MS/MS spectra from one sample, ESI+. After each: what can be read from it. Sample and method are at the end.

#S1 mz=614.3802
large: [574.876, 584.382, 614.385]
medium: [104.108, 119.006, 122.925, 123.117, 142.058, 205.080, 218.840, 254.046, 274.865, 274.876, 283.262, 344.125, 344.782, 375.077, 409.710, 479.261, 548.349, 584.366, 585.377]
Low-mass fragments fit 123.117 C9H15+, 104.108 C5H14NO+. The spectrum may be mixed. Retention 10.4 min. Energy setting: 15.

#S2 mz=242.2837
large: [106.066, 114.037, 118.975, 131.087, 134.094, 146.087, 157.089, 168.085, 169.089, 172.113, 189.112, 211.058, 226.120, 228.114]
Ion formula probably C16H36N+. Much of the strong signal is not assigned to this ion. Retention 8.0 min. Energy setting: 15.

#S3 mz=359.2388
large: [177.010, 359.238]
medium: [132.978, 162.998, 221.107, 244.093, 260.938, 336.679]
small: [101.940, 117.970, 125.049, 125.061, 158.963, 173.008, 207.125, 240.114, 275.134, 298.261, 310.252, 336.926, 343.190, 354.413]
Low-mass fragments fit 125.061 C7H9O2+. Retention 13.0 min. Energy setting: 15.

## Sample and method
MS platform: Waters SYNAPT G2-S
